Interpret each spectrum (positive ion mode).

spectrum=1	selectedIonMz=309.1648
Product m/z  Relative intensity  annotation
225.121  100  C11H17N2O3+ (CH8O4 lost)
273.148  35
130.087  29  C6H12NO2+
228.123  22  C11H18NO4+ (CH7NO3 lost)
128.071  21  C6H10NO2+
212.127  20  C11H18NO3+ (CH7NO4 lost)
180.095  16
227.132  15
210.110  14
255.123  13
120.079  12  C8H10N+
191.114  11
175.128  10
164.116  10
152.105  10
181.098  9  C9H13N2O2+
166.088  9
274.135  9
130.055  9
211.112  9
192.099  8
194.086  8
226.127  8
129.052  8
142.078  8
159.116  7
96.032  7
132.083  7
231.095  7  C9H15N2O5+ (C3H10O2 lost)
167.113  7
176.087  7
208.099  6
108.042  6
143.085  6  C11H11+
193.124  6
239.001  6
//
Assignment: Tentatively fructosyl-lysine, NC(CCCCNCC(=O)C(O)C(O)C(O)CO)C(=O)O (C12H24N2O7, [M+H]+). It comes off at 1.6 min.
Chance of each structure for C12H24N2O7 [M+H]+: fructosyl-lysine, NC(CCCCNCC(=O)C(O)C(O)C(O)CO)C(=O)O, p=0.58 | other, p=0.42

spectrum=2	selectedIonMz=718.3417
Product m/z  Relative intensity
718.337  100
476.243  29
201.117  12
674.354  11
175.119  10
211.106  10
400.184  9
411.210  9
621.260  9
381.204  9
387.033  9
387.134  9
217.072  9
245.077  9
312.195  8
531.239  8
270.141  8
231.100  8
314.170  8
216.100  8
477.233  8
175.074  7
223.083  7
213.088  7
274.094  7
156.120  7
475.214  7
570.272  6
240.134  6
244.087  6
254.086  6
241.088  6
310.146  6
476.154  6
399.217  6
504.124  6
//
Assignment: Losses from the precursor: CO2 to 674.354. It comes off at 2.9 min.

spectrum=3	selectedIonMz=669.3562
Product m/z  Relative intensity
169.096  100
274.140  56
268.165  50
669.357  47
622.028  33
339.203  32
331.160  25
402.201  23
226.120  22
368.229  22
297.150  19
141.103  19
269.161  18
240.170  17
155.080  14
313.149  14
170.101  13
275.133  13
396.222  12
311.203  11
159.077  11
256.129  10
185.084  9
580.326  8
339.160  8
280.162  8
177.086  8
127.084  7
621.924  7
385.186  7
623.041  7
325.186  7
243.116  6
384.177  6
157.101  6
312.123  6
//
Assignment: Low-mass fragments fit 157.101 C12H13+, 141.103 C7H13N2O+. It comes off at 2.9 min.

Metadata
Source given for the study: animalia
Mass spectrometer: maXis
Preparation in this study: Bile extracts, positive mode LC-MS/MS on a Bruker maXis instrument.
Material: bile
Method: positive mode LC-MS/MS, maXis
Project: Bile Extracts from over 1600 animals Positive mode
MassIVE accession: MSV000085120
